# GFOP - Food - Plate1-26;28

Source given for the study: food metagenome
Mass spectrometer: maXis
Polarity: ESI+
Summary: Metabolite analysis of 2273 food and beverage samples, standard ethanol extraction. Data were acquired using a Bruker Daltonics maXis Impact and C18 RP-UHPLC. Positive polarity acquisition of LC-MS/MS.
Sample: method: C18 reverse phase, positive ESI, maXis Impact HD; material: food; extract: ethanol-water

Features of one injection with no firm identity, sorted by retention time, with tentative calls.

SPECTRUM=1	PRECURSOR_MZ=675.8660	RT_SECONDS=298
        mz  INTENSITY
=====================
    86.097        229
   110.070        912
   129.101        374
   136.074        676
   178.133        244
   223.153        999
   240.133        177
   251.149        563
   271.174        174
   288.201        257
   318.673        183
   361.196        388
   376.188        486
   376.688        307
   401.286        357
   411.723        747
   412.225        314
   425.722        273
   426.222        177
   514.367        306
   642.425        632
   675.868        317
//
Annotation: Low-mass fragments fit 86.097 C5H12N+. Possible markers: 86.097 (leucine or isoleucine immonium).

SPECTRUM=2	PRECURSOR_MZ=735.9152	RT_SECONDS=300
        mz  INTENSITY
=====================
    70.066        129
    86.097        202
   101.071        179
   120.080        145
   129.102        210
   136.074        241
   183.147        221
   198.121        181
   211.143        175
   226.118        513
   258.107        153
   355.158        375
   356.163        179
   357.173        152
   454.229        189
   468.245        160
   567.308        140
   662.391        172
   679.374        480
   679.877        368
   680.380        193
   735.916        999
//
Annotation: Low-mass fragments fit 101.071 C4H9N2O+, 86.097 C5H12N+, 70.066 C4H8N+. Possible markers: 86.097 (leucine or isoleucine immonium), 70.066 (proline immonium).

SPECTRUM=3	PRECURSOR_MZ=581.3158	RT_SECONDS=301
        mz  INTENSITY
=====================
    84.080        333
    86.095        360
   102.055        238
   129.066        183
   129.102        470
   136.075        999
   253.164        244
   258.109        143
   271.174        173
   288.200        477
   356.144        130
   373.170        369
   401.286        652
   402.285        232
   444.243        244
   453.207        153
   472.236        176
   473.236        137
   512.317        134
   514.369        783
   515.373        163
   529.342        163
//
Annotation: Low-mass fragments fit 102.055 C4H8NO2+, 86.095 C5H12N+, 84.080 C5H10N+. Possible markers: 86.095 (leucine or isoleucine immonium), 84.080 (lysine or pipecolate immonium).

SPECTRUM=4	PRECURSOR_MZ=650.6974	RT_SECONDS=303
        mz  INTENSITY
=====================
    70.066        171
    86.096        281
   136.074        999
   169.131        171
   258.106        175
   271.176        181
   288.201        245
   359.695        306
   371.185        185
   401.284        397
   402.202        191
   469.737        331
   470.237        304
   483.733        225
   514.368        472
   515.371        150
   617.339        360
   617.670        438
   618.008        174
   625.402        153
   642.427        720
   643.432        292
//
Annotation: Low-mass fragments fit 86.096 C5H12N+, 70.066 C4H8N+. Possible markers: 86.096 (leucine or isoleucine immonium), 70.066 (proline immonium).

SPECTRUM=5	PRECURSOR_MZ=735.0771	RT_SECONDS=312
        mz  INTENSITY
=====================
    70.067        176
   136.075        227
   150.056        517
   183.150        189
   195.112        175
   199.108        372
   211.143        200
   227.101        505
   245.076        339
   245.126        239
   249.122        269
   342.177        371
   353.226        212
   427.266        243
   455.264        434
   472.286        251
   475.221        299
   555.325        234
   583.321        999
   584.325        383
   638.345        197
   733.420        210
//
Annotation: Not annotated.

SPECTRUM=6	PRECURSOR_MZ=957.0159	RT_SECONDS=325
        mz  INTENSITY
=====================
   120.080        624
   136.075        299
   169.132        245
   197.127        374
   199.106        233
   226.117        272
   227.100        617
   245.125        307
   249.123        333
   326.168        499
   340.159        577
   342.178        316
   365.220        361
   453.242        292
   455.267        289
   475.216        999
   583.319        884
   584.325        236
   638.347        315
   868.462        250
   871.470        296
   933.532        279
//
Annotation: Low-mass fragments fit 120.080 C8H10N+. Possible markers: 120.080 (phenylalanine immonium).

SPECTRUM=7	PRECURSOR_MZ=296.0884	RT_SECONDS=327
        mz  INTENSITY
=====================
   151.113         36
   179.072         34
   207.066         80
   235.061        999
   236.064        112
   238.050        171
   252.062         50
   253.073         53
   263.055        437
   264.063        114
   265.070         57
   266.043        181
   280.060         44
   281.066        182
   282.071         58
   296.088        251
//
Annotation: Tentatively Piperolactam D, COc1c(OC)c(O)c2c3c(cc4ccccc42)NC(=O)c13 or a related isomer (C17H13NO4, [M+H]+). Confidence 0.61.
Peak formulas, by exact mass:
  296.088 C17H14NO4+ precursor
  280.060 C16H10NO4+ (loss of CH4)
  266.043 C15H8NO4+ (loss of C2H6)
  264.063 C16H10NO3+ (loss of CH4O)
  238.050 C14H8NO3+ (loss of C3H6O)
  207.066 C11H11O4+ (loss of C6H3N)

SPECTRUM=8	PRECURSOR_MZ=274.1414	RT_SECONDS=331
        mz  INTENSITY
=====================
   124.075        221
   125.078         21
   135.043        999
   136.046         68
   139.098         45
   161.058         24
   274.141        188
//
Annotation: [M+H]+ of C16H19NO3, probably Piperamide-C5:1, O=C(C=CCCc1ccc2c(c1)OCO2)N1CCCC1. Class: Benzodioxoles. Confidence 0.71.
Candidates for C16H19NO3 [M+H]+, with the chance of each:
  Piperamide-C5:1, O=C(C=CCCc1ccc2c(c1)OCO2)N1CCCC1 71%
  something else 29%
Peak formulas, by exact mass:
  274.141 C16H20NO3+ precursor
  135.043 C8H7O2+ methylenedioxybenzyl or methoxybenzoyl
  124.075 C7H10NO+ (loss of C9H10O2)

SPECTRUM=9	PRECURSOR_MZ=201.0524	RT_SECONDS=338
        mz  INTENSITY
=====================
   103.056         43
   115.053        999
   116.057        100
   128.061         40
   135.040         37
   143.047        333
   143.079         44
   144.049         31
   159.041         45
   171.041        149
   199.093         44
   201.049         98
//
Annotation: Losses from the precursor: CH2O to 171.041, C3H2O3 to 115.053. Tentative formulas, best first: C10H10NaO3+ (70% of fragment height).

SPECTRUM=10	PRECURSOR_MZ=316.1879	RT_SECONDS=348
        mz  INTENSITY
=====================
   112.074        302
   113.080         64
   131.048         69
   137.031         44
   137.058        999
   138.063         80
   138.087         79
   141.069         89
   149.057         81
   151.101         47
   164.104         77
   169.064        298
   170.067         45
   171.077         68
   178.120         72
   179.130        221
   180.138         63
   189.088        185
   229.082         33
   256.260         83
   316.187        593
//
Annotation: Ion C19H26NO3+, likely [M+H]+ of C19H25NO3; structure open. Confidence 0.90.
Candidates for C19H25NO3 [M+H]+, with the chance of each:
  COc1cc(CCC=CC=CC(=O)N2CCCCC2)ccc1O (in silico) 18%
  something else 82%
Peak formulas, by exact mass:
  316.187 C19H26NO3+ precursor
  180.138 C11H18NO+ (loss of C8H8O2)
  178.120 C11H16NO+ (loss of C8H10O2)
  169.064 C12H9O+ (loss of C7H17NO2)
  141.069 C11H9+ (loss of C8H17NO3)
  137.058 C8H9O2+ (loss of C11H17NO)
  131.048 C9H7O+ (loss of C10H19NO2)
  112.074 C6H10NO+

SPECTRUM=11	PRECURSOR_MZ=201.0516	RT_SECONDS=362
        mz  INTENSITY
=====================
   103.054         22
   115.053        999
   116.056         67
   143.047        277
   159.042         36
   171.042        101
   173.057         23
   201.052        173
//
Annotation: Losses from the precursor: CH2O to 171.042. Tentative formulas, best first: C10H10NaO3+ (84% of fragment height).

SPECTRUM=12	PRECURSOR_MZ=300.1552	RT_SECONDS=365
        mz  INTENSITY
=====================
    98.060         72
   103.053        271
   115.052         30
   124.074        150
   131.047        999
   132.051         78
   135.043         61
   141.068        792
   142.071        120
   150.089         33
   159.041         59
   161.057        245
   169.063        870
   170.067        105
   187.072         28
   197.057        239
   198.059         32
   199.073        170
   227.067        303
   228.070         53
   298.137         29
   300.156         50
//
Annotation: Tentative formulas, best first: C13H22N3O5+ (84% of fragment height).

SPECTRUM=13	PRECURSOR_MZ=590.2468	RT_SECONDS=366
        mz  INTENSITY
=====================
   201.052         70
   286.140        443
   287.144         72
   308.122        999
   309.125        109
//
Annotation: Tentative composition C35H37NNaO6+. Another ion of the same compound would help confirm this. Confidence 0.68.
Peak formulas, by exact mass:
  286.140 C15H21NNaO3+
  201.052 C10H10NaO3+

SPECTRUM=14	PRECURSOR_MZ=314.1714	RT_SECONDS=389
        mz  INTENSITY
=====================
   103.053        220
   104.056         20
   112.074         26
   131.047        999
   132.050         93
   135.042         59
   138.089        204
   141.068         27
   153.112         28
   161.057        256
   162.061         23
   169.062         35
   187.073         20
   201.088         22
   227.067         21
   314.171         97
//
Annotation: Tentative composition C19H24NO3+. A better scan would help confirm this. Confidence 0.87.
Peak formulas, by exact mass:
  314.171 C19H24NO3+ precursor
  131.047 C9H7O+ (loss of C10H17NO2)
  103.053 C8H7+

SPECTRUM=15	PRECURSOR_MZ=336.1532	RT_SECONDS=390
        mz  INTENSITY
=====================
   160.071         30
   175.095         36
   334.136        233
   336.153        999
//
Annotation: Composition C19H23NNaO3+; not identified further. Another ion of the same compound would help confirm this.

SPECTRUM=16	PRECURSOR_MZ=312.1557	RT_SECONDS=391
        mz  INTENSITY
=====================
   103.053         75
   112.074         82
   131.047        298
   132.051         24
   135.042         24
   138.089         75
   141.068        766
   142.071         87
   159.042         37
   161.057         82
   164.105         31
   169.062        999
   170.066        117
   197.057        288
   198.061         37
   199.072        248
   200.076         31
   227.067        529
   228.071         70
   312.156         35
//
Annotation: Tentative composition C19H22NO3+. A better scan would help confirm this. Some main peaks are unassigned, so the spectrum may be mixed.

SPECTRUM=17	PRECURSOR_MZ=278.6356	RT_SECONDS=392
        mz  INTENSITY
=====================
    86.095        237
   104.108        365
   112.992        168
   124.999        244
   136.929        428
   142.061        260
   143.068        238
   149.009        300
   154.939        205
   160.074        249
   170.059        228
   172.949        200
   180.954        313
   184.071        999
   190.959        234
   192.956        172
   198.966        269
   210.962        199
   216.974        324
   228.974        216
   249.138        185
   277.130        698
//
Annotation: No annotation.

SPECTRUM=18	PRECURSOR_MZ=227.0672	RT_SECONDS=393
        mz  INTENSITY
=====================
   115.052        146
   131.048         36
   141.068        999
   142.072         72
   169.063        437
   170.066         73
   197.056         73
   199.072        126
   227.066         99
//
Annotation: Losses from the precursor: CO to 199.072, C3H2O3 to 141.068. Tentative formulas, best first: C7H16O6P+ (67% of fragment height); C12H12NaO3+ (84% of fragment height).

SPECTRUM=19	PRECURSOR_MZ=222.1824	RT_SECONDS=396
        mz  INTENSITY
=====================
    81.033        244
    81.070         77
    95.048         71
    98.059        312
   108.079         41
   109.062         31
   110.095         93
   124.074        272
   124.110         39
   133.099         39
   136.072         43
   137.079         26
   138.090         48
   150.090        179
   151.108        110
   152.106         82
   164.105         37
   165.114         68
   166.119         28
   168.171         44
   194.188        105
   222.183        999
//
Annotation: Probably FA 10:2 amide of pyrrolidine, C14H23NO, as [M+H]+. Confidence 0.82.
Peak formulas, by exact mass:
  222.183 C14H24NO+ precursor
  194.188 C13H24N+ (loss of CO)
  164.105 C10H14NO+ (loss of C4H10)
  152.106 C9H14NO+ (loss of C5H10)
  150.090 C9H12NO+ (loss of C5H12)
  138.090 C8H12NO+ (loss of C6H12)
  124.110 C8H14N+ (loss of C6H10O)
  124.074 C7H10NO+ (loss of C7H14)
  110.095 C7H12N+ (loss of C7H12O)
  108.079 C7H10N+ (loss of C7H14O)
  98.059 C5H8NO+ (loss of C9H16)
  95.048 C6H7O+ (loss of C8H17N)
  81.070 C6H9+ (loss of C8H15NO)
  81.033 C5H5O+ (loss of C9H19N)

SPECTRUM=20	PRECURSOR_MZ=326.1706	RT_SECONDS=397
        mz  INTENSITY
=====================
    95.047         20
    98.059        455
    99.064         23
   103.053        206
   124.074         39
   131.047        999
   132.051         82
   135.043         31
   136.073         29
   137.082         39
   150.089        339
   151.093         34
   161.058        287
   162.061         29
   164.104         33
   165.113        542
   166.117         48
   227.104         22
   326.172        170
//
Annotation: Tentatively O=C(C=CC=CCCC=Cc1ccc2c(c1)OCO2)N1CCCC1 (C20H23NO3, [M+H]+). Confidence 0.63.
Candidates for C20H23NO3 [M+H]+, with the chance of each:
  O=C(C=CC=CCCC=Cc1ccc2c(c1)OCO2)N1CCCC1 63%
  something else 37%
Peak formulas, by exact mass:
  326.172 C20H24NO3+ precursor
  161.058 C10H9O2+ (loss of C10H15NO)
  131.047 C9H7O+ (loss of C11H17NO2)
  103.053 C8H7+
  98.059 C5H8NO+

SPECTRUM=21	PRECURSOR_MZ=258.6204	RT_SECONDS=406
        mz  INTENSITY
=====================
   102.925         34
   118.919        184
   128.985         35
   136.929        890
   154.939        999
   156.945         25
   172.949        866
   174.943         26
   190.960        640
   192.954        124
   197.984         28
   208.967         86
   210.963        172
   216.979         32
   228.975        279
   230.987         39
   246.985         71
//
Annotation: Reads as inorganic or metal-containing ion. Confidence 0.80.

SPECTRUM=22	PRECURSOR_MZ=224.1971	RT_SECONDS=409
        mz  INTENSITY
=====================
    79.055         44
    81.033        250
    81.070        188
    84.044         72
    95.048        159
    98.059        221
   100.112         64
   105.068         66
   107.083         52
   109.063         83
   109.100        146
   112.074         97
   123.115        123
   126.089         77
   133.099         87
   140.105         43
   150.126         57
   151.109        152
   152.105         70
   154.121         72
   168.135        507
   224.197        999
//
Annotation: Losses from the precursor: C4H8 to 168.135. Low-mass fragments fit 100.112 C6H14N+.
